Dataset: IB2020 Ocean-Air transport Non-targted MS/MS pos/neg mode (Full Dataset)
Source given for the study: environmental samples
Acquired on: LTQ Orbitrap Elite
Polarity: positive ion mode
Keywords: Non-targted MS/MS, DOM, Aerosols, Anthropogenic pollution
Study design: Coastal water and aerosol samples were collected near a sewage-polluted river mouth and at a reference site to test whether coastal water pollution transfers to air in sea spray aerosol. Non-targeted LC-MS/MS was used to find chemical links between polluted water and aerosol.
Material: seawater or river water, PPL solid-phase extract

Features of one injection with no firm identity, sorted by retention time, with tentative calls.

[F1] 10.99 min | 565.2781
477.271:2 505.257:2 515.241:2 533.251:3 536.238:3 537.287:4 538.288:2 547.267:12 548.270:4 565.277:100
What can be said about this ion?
Ion C34H37N4O4+, likely [M+H]+ of C34H36N4O4; structure open.
Peak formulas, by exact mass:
- m/z 505.257 C32H33N4O2+ (C2H4O2 lost)
- m/z 515.241 C33H31N4O2+ (CH6O2 lost)
- m/z 533.251 C33H33N4O3+ (CH4O lost)
- m/z 536.238 C32H32N4O4+•
- m/z 547.267 C34H35N4O3+ (H2O lost)
- m/z 565.277 C34H37N4O4+ precursor
Possible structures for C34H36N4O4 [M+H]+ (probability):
- 14% C=Cc1c2[nH]c(c1C)C=C1NC(=C(CC)C1C)C1=c3[nH]c(c(C)c3C(=O)C1C(=O)OC)=Cc1[nH]c(c(=CO)c1CC)=C2
- 86% something else

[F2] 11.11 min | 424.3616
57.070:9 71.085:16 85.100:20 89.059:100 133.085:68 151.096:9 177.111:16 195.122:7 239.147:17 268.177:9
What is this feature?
Likely Laureth-5, CCCCCCCCCCCCOCCOCCOCCOCCOCCO or a close isomer (C22H46O6, [M+NH4]+).
Peak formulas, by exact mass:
- m/z 57.070 C4H9+
- m/z 71.085 C5H11+
- m/z 85.100 C6H13+
- m/z 151.096 C6H15O4+
- m/z 195.122 C8H19O5+
- m/z 239.147 C10H23O6+
Possible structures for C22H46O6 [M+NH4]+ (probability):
- 46% Laureth-5, CCCCCCCCCCCCOCCOCCOCCOCCOCCO
- 17% CCCCCCCCCCC(C)OCCOCCOCCOCCOCCO
- 9% CCCCCCCCCC(CC)OCCOCCOCCOCCOCCO
- 4% CCCCCCCC(CCCC)OCCOCCOCCOCCOCCO
- 24% something else

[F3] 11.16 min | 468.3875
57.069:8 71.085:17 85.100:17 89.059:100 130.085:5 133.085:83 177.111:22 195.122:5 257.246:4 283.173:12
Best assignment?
Ion C24H54NO7+, likely [M+NH4]+ of C24H50O7; structure open. Class: Organooxygen compounds.
Peak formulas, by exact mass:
- m/z 57.069 C4H9+
- m/z 71.085 C5H11+
- m/z 85.100 C6H13+
- m/z 195.122 C8H19O5+
- m/z 257.246 C16H33O2+
- m/z 283.173 C12H27O7+
Possible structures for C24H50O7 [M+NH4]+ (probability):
- 38% Hexaethylene glycol monododecyl ether, CCCCCCCCCCCCOCCOCCOCCOCCOCCOCCO
- 5% CCCCCCCCCCC(C)OCCOCCOCCOCCOCCOCCO (in silico)
- 57% something else

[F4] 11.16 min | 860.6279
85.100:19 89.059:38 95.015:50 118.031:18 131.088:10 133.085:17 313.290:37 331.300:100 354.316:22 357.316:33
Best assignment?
Low-mass fragments fit 133.085 C6H13O3+, 89.059 C4H9O2+, 85.100 C6H13+. Often a marker: 133.085 (polyethylene glycol unit), 89.059 (polyethylene glycol unit); isomers are possible.

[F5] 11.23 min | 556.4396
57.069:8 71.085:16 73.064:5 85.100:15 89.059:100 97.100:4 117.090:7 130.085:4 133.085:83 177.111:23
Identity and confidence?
[M+NH4]+ of C28H58O9; a weak lead is Octaethylene glycol monododecyl ether, CCCCCCCCCCCCOCCOCCOCCOCCOCCOCCOCCOCCO or something close to it.
Peak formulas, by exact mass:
- m/z 57.069 C4H9+
- m/z 71.085 C5H11+
- m/z 73.064 C4H9O+
- m/z 85.100 C6H13+
- m/z 89.059 C4H9O2+
- m/z 97.100 C7H13+
- m/z 117.090 C6H13O2+
- m/z 133.085 C6H13O3+
- m/z 177.111 C8H17O4+
Possible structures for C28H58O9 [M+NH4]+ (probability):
- 57% Octaethylene glycol monododecyl ether, CCCCCCCCCCCCOCCOCCOCCOCCOCCOCCOCCOCCO
- 43% something else

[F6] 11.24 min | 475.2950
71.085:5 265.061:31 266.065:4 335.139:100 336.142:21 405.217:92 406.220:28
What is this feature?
Best ion formula, uncertain: C28H44O4P+.
Peak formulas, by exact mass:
- m/z 71.085 C5H11+
- m/z 265.061 C13H14O4P+
- m/z 335.139 C18H24O4P+
- m/z 405.217 C23H34O4P+ (C5H10 lost)

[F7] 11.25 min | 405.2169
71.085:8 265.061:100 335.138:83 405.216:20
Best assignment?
Ion C23H34O4P+, likely [M+H]+ of C23H33O4P; structure open.
Peak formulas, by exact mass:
- m/z 71.085 C5H11+
- m/z 265.061 C13H14O4P+
- m/z 335.138 C18H24O4P+ (C5H10 lost)
- m/z 405.216 C23H34O4P+ precursor
Possible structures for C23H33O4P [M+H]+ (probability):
- 17% CCC(C)(C)c1ccc(OP(=O)(OC)Oc2ccc(C(C)(C)CC)cc2)cc1 (in silico)
- 83% something else

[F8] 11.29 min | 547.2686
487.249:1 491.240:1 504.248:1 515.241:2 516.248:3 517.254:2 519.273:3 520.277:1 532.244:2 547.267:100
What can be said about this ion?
Best ion formula, uncertain: C34H35N4O3+.
Peak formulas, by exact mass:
- m/z 491.240 C31H31N4O2+ (C3H4O lost)
- m/z 515.241 C33H31N4O2+ (CH4O lost)
- m/z 516.248 C33H32N4O2+•
- m/z 519.273 C33H35N4O2+ (CO lost)
- m/z 532.244 C33H32N4O3+•
- m/z 547.267 C34H35N4O3+ precursor
Possible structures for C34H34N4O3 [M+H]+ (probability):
- 45% C=CC1=C(C)C2=NC1=CC1=NC(=CC3=C(C)C4=C(O)C5(OC)C(=O)CCC6C(=C5C4=N3)NC(=C2)C6C)C(CC)=C1C
- 55% something else

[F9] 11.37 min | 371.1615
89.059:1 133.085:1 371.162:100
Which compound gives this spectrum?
Likely siloxane background ion. A better scan would help confirm this.

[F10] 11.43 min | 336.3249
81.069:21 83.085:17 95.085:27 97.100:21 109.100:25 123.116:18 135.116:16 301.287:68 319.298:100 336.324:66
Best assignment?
A weak lead: FA 22:2 amide, C22H41NO, [M+H]+.
Peak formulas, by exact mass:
- m/z 81.069 C6H9+
- m/z 83.085 C6H11+
- m/z 95.085 C7H11+
- m/z 97.100 C7H13+
- m/z 109.100 C8H13+
- m/z 123.116 C9H15+
- m/z 135.116 C10H15+
- m/z 301.287 C22H37+ (H2O + NH3 lost)
- m/z 319.298 C22H39O+ (NH3 lost)
- m/z 336.324 C22H42NO+ precursor

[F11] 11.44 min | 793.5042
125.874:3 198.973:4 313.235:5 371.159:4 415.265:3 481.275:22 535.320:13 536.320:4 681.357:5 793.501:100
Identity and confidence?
Ion C42H74NaO12+, likely [M+Na]+ of C42H74O12; structure open. A better scan would help confirm this.
Peak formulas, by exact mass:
- m/z 313.235 C18H33O4+
- m/z 415.265 C22H39O7+
- m/z 535.320 C28H48NaO8+
- m/z 793.501 C42H74NaO12+ precursor

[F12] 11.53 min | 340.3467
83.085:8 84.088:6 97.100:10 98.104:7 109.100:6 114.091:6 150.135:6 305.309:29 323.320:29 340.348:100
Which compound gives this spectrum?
Losses from the precursor: NH3 to 323.320, H2O + NH3 to 305.309. Low-mass fragments fit 114.091 C6H12NO+, 109.100 C8H13+, 97.100 C7H13+, 83.085 C6H11+.

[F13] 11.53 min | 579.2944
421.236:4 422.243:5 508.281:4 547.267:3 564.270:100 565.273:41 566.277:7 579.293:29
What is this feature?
Ion C35H39N4O4+, likely [M+H]+ of C35H38N4O4; structure open.
Peak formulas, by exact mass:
- m/z 421.236 C28H29N4+
- m/z 564.270 C34H36N4O4+•
- m/z 579.293 C35H39N4O4+ precursor
Possible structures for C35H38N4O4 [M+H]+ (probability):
- 14% CCC1=C(C)C2=NC1=CC1=C(C)C3=C(O)CC(=C4NC(=C(C)C5=NC(=C2)C(C(C)=O)=C5C)C(C)C4CCC(=O)OC)C3=N1
- 9% CCC(O)=C1C2=NC(=C1C)C=C1NC(=C3CC(=O)C4=C(C)C(=CC5=NC(=C2)C(C)=C5CC)N=C34)C(CCC(=O)OC)C1C
- 77% something else

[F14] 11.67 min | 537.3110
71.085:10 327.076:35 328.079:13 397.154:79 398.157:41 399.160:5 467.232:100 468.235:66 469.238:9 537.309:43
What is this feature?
[M+H]+ of C33H45O4P; a weak lead is tris[4-(2-methylbutan-2-yl)phenyl] phosphate, CCC(C)(C)c1ccc(OP(=O)(Oc2ccc(C(C)(C)CC)cc2)Oc2ccc(C(C)(C)CC)cc2)cc1 or something close to it.
Peak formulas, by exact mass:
- m/z 71.085 C5H11+
- m/z 327.076 C18H16O4P+
- m/z 397.154 C23H26O4P+
- m/z 467.232 C28H36O4P+ (C5H10 lost)
- m/z 537.309 C33H46O4P+ precursor
Possible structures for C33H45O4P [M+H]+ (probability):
- 42% tris[4-(2-methylbutan-2-yl)phenyl] phosphate, CCC(C)(C)c1ccc(OP(=O)(Oc2ccc(C(C)(C)CC)cc2)Oc2ccc(C(C)(C)CC)cc2)cc1
- 10% tris[2-(2-methylbutan-2-yl)phenyl] phosphate, CCC(C)(C)c1ccccc1OP(=O)(Oc1ccccc1C(C)(C)CC)Oc1ccccc1C(C)(C)CC
- 48% something else

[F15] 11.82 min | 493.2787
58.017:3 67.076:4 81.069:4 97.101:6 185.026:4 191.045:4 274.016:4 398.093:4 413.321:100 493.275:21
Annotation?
Best ion formula, uncertain: C22H46NaO8S+.
Peak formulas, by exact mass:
- m/z 81.069 C6H9+
- m/z 97.101 C7H13+
- m/z 185.026 C8H9O3S+
- m/z 413.321 C22H46NaO5+ (SO3 lost)
- m/z 493.275 C22H46NaO8S+ precursor
Possible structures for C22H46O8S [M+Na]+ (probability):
- 17% CCCCCCCCCCCCCCOCCOCCOCCOCCOS(=O)(=O)O
- 3% CCCCCCCCCCCCCCCCOCC(O)COCC(O)COS(=O)(=O)O (in silico)
- 80% something else

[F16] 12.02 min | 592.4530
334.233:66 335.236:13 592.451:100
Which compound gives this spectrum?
Ion C33H63NNaO6+, likely [M+Na]+ of C33H63NO6; structure open.
Peak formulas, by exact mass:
- m/z 334.233 C18H33NNaO3+
- m/z 592.451 C33H63NNaO6+ precursor
Possible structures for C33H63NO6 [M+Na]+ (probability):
- 12% CC(C)CCCCCCCCCCC(CC(=O)NCC(=O)O)OC(=O)CC(O)CCCCCCCCCC(C)C (in silico)
- 5% COC(=O)CNC(=O)CC(CCCCCCCCCC(C)C)OC(=O)CC(O)CCCCCCCCCC(C)C (in silico)
- 83% something else

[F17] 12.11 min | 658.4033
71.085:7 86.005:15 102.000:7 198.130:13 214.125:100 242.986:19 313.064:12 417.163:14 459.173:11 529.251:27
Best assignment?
Low-mass fragments fit 71.085 C5H11+.

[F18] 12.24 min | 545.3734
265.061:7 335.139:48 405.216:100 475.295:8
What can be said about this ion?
Ion C33H54O4P+, likely [M+H]+ of C33H53O4P; structure open.
Peak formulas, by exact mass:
- m/z 265.061 C13H14O4P+
- m/z 335.139 C18H24O4P+
- m/z 405.216 C23H34O4P+
- m/z 475.295 C28H44O4P+ (C5H10 lost)
Possible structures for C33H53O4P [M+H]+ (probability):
- 17% CCC(C)(C)c1ccc(OP(=O)(OC)Oc2ccc(C(C)(C)CC)cc2C(C)(C)CC)c(C(C)(C)CC)c1 (in silico)
- 83% something else

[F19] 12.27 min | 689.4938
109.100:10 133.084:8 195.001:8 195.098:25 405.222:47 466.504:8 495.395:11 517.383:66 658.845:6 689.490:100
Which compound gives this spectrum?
Best ion formula, uncertain: C39H70NaO8+.
Peak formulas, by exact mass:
- m/z 109.100 C8H13+
- m/z 195.098 C9H16NaO3+
- m/z 405.222 C21H34NaO6+
- m/z 517.383 C30H54NaO5+
- m/z 689.490 C39H70NaO8+ precursor

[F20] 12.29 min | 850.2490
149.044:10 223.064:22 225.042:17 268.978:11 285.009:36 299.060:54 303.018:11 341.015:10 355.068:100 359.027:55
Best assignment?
Likely siloxane background ion.

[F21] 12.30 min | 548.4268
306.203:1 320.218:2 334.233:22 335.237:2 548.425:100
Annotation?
Ion C31H59NNaO5+, likely [M+Na]+ of C31H59NO5; structure open. A better scan would help confirm this.
Peak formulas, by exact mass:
- m/z 306.203 C16H29NNaO3+
- m/z 320.218 C17H31NNaO3+
- m/z 334.233 C18H33NNaO3+
- m/z 548.425 C31H59NNaO5+ precursor
Possible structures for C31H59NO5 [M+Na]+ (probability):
- 6% 2-(8-tridecanoyloxyhexadecanoylamino)acetic acid, CCCCCCCCCCCCC(=O)OC(CCCCCCCC)CCCCCCC(=O)NCC(=O)O
- 3% 2-(8-tetradecanoyloxypentadecanoylamino)acetic acid, CCCCCCCCCCCCCC(=O)OC(CCCCCCC)CCCCCCC(=O)NCC(=O)O
- 3% CCCCCCCCCCCCCC(CC(=O)NCC(=O)O)OC(=O)CCCCCCCCCCCC (in silico)
- 88% something else

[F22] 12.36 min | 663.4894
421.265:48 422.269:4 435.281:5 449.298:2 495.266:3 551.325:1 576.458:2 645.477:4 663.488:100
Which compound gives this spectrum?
[M+Na]+ of C36H68N2O7; a weak lead is Topostin D (D640), CCCCCCCCCCCCCC(CC(=O)NCC(=O)NC(CO)C(=O)O)OC(=O)CCCCCCCCCCCC(C)C or something close to it.
Peak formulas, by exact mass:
- m/z 421.265 C21H38N2NaO5+
- m/z 435.281 C22H40N2NaO5+
- m/z 576.458 C35H62NO5+ (CH6NNaO2 lost)
- m/z 645.477 C36H66N2NaO6+ (H2O lost)
- m/z 663.488 C36H68N2NaO7+ precursor
Possible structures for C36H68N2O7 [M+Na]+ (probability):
- 30% CC(C)CCCCCCCCCCCC(=O)OC(CCCCCCCCCCC(C)C)CC(=O)NCC(=O)NC(CO)C(=O)O
- 7% Topostin D (D640), CCCCCCCCCCCCCC(CC(=O)NCC(=O)NC(CO)C(=O)O)OC(=O)CCCCCCCCCCCC(C)C
- 5% NAGlySer 15:0/16:0, CCCCCCCCCCCCCCC(=O)OC(CCCCCCCC)CCCCCCC(=O)NCC(=O)NC(CO)C(=O)O
- 4% CC(C)CCCCCCCCCCCC(CC(=O)NCC(=O)NC(CO)C(=O)O)OC(=O)CCCCCCCCCCC(C)C (in silico)
- 54% something else

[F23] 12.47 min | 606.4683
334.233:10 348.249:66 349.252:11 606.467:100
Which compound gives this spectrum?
Best ion formula, uncertain: C34H65NNaO6+.
Peak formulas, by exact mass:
- m/z 334.233 C18H33NNaO3+
- m/z 348.249 C19H35NNaO3+
- m/z 606.467 C34H65NNaO6+ precursor

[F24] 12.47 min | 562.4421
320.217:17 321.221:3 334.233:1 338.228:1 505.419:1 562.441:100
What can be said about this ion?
Ion C32H61NNaO5+, likely [M+Na]+ of C32H61NO5; structure open.
Peak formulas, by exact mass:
- m/z 320.217 C17H31NNaO3+
- m/z 338.228 C17H33NNaO4+
- m/z 505.419 C30H58NaO4+ (C2H3NO lost)
- m/z 562.441 C32H61NNaO5+ precursor
Possible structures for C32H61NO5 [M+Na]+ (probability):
- 30% CC(C)CCCCCCCCCCCC(=O)OC(CCCCCCCCCC(C)C)CC(=O)NCC(=O)O
- 8% 2-(8-pentadecanoyloxypentadecanoylamino)acetic acid, CCCCCCCCCCCCCCC(=O)OC(CCCCCCC)CCCCCCC(=O)NCC(=O)O
- 4% CCCCCCCCCCCCC(CC(=O)NCC(=O)O)OC(=O)CCCCCCCCCCCC(C)C (in silico)
- 3% CC(C)CCCCCCCCCCC(=O)OC(CCCCCCCCCCC(C)C)CC(=O)NCC(=O)O
- 55% something else

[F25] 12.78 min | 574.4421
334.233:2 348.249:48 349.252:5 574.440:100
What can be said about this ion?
[M+Na]+ of C33H61NO5; a weak lead is CCCCC=CCCCCCCCC(=O)OC(CCCCCCCC)CCCCCCCC(=O)NCC(=O)O or something close to it.
Peak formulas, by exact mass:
- m/z 334.233 C18H33NNaO3+
- m/z 348.249 C19H35NNaO3+
- m/z 574.440 C33H61NNaO5+ precursor
Possible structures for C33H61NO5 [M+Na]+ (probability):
- 20% CCCCC=CCCCCCCCC(=O)OC(CCCCCCCC)CCCCCCCC(=O)NCC(=O)O
- 8% CC(C)CCCCCCC=CCCC(=O)OC(CCCCCCCCCCCC(C)C)CC(=O)NCC(=O)O (in silico)
- 72% something else

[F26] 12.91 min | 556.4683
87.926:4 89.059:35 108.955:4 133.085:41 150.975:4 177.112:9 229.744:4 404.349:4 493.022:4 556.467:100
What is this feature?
Low-mass fragments fit 133.085 C6H13O3+, 89.059 C4H9O2+. Often a marker: 133.085 (polyethylene glycol unit), 89.059 (polyethylene glycol unit); isomers are possible.

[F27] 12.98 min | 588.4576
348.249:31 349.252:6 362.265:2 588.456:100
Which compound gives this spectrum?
Ion C34H63NNaO5+, likely [M+Na]+ of C34H63NO5; structure open.
Peak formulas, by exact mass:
- m/z 348.249 C19H35NNaO3+
- m/z 362.265 C20H37NNaO3+
- m/z 588.456 C34H63NNaO5+ precursor
Possible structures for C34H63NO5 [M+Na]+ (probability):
- 30% CC(C)CCCCCCCC=CCCC(=O)OC(CCCCCCCCCCCC(C)C)CC(=O)NCC(=O)O
- 14% CCCCCC=CCCCCCCCC(=O)OC(CCCCCCCC)CCCCCCCC(=O)NCC(=O)O
- 3% 2-[9-[(Z)-tetradec-9-enoyl]oxyoctadecanoylamino]acetic acid, CCCCC=CCCCCCCCC(=O)OC(CCCCCCCCC)CCCCCCCC(=O)NCC(=O)O
- 53% something else

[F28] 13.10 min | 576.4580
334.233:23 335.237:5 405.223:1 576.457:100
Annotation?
Likely NAGly 15:0/16:0, CCCCCCCCCCCCCCC(=O)OC(CCCCCCCC)CCCCCCC(=O)NCC(=O)O or a close isomer (C33H63NO5, [M+Na]+).
Peak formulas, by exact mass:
- m/z 334.233 C18H33NNaO3+
- m/z 576.457 C33H63NNaO5+ precursor
Possible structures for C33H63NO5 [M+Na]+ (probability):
- 29% Topostin B-553, CCCCCCCCCCCCCC(CC(=O)NCC(=O)O)OC(=O)CCCCCCCCCCCC(C)C
- 26% NAGly 15:0/16:0, CCCCCCCCCCCCCCC(=O)OC(CCCCCCCC)CCCCCCC(=O)NCC(=O)O
- 8% CC(C)CCCCCCCCCCCC(=O)OC(CCCCCCCCCCC(C)C)CC(=O)NCC(=O)O
- 5% CC(C)CCCCCCCCCCCC(CC(=O)NCC(=O)O)OC(=O)CCCCCCCCCCC(C)C
- 32% something else

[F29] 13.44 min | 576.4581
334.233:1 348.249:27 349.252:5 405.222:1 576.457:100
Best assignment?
Ion C33H63NNaO5+, likely [M+Na]+ of C33H63NO5; structure open. Class: Carboxylic acids and derivatives.
Peak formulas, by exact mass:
- m/z 348.249 C19H35NNaO3+
- m/z 576.457 C33H63NNaO5+ precursor
Possible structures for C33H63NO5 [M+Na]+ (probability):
- 19% CC(C)CCCCCCCCCCCC(CC(=O)NCC(=O)O)OC(=O)CCCCCCCCCCC(C)C
- 9% 2-(9-tetradecanoyloxyheptadecanoylamino)acetic acid, CCCCCCCCCCCCCC(=O)OC(CCCCCCCC)CCCCCCCC(=O)NCC(=O)O
- 4% CCCCCCCCCCCCCC(=O)OC(CCCCCCCCCCCC(C)C)CC(=O)NCC(=O)O
- 68% something else

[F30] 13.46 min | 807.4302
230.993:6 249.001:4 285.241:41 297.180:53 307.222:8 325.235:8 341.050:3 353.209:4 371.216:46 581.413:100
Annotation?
A weak lead: SQDG 32:5, C41H68O12S, [M+Na]+.
Peak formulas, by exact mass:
- m/z 230.993 C6H8NaO6S+
- m/z 285.241 C17H33O3+
- m/z 297.180 C18H26NaO2+
- m/z 307.222 C17H32NaO3+
- m/z 325.235 C19H33O4+
- m/z 371.216 C21H32NaO4+

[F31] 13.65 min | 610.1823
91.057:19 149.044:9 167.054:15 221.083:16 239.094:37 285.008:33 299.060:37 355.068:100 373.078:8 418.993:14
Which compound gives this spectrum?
Likely siloxane background ion.

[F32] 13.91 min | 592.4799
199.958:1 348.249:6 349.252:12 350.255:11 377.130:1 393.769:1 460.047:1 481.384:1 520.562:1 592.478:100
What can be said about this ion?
Best ion formula, uncertain: C34H65NNaO5+. What was isolated is the M+2 isotope of that ion.

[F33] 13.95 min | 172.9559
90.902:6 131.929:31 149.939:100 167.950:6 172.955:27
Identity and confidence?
Likely inorganic or metal-containing ion.

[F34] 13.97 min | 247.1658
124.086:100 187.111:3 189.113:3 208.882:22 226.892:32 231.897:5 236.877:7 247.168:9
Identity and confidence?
Likely inorganic or metal-containing ion. A better scan would help confirm this.
